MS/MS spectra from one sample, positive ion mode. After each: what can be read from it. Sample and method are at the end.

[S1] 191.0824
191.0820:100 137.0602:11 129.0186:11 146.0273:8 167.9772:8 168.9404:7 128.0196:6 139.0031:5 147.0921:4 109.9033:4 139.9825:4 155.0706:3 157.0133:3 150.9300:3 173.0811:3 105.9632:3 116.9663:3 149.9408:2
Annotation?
Losses from the precursor: CO2 to 147.0921. Fragments with one fitting formula: 147.0921 C9H11N2+, 137.0602 C8H9O2+. Retention time: 40 s.

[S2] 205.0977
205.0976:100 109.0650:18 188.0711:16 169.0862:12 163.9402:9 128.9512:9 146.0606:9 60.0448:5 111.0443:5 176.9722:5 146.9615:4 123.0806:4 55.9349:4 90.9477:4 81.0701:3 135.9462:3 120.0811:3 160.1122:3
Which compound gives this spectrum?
Losses from the precursor: NH3 to 188.0711. Fragments with one fitting formula: 123.0806 C8H11O+, 120.0811 C8H10N+, 111.0443 C6H7O2+, 109.0650 C7H9O+, 81.0701 C6H9+, 60.0448 C2H6NO+. Retention time: 137 s.

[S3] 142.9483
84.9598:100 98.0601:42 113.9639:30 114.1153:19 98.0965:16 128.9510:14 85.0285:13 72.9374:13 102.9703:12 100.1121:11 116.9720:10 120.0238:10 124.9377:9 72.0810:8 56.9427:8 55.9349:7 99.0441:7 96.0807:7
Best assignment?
Unassigned. Retention time: 25 s.

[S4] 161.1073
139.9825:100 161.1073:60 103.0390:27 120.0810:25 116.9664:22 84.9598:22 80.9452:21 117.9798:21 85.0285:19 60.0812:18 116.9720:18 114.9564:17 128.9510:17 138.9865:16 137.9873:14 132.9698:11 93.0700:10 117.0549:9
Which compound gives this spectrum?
Fragments with one fitting formula: 120.0810 C8H10N+, 93.0700 C7H9+, 60.0812 C3H10N+. Retention time: 87 s.

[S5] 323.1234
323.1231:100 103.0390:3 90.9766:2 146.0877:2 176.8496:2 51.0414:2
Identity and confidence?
Ion formula probably C15H19N2O6+. A better scan would help confirm this. Retention time: 151 s.

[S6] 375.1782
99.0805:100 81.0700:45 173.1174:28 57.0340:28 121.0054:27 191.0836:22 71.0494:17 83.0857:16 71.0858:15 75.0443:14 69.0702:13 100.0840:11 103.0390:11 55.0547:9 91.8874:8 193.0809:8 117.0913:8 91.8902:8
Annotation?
Fragments with one fitting formula: 173.1174 C9H17O3+, 117.0913 C6H13O2+, 103.0390 C4H7O3+, 99.0805 C6H11O+, 83.0857 C6H11+, 81.0700 C6H9+, 75.0443 C3H7O2+, 71.0858 C5H11+, 71.0494 C4H7O+, 69.0702 C5H9+, 57.0340 C3H5O+, 55.0547 C4H7+. Candidate ion formulas, none certain: C14H32O9P+, score 0.31; C19H28NaO6+, score 0.10. Retention time: 160 s.

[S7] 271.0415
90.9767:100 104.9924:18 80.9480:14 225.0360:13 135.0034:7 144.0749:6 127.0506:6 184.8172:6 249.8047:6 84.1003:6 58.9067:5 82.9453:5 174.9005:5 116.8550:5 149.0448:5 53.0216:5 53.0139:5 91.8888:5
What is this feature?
Losses from the precursor: CH2O2 to 225.0360. Fragments with one fitting formula: 149.0448 C5H9O5+. Retention time: 40 s.

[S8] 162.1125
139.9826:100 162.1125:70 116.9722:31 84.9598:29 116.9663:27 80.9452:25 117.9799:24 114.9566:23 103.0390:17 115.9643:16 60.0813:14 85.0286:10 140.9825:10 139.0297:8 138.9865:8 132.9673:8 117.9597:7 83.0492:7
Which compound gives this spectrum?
Ion formula probably C7H16NO3+. Some main peaks are unassigned, so the spectrum may be mixed. Retention time: 152 s.

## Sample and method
Organism or sample type: Homo sapiens
MS platform: Q Exactive
Study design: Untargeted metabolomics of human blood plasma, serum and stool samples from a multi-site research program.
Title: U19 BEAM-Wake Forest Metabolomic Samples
Keywords: Serum, Plasma, Fecal
